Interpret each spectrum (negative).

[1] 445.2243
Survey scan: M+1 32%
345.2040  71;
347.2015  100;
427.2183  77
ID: Ion formula C25H33O7-; adduct and structure open. This scan alone may not settle the call. Eluted at 427 s.

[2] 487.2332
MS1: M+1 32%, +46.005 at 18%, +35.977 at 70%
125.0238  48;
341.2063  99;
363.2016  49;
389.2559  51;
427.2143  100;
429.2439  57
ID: Ion formula C27H35O8-; adduct and structure open. This scan alone may not settle the call. Some main peaks are unassigned, so the spectrum may be mixed. Eluted at 502 s.

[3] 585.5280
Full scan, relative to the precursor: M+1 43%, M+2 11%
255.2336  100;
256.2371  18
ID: Formula candidates: C39H69O3- (score 0.40, explains 57%). Eluted at 537 s.

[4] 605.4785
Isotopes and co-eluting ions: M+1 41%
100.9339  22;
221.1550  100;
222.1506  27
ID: Best ion formula, uncertain: C37H65O6-. Estimated probability 0.51. Eluted at 676 s.
Peak formulas, by exact mass: 221.1550 = C14H21O2-
Chance of each structure for C37H66O6 [M-H]-: 0.10 Membranacin, CCCCCCCCCCC(O)C1CCC(C2CCC(C(O)CCCCCCCCCCCCC3=CC(C)OC3=O)O2)O1; 0.90 something else

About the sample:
Organism or sample type: Asparagopsis taxiformis
MS platform: Bruker timsTOF
Study design: Seasonal survey of the red alga Asparagopsis taxiformis at Mediterranean sites, linking metabolite profiles to season and seawater temperature. Extracts of gametophytes were separated into crude and vacuum liquid chromatography fractions and profiled by LC-MS/MS.
Sample metadata: time: Spring; sampling year: 2022; material: gametophyte thalli; site: Shikmona; month: 4
Project: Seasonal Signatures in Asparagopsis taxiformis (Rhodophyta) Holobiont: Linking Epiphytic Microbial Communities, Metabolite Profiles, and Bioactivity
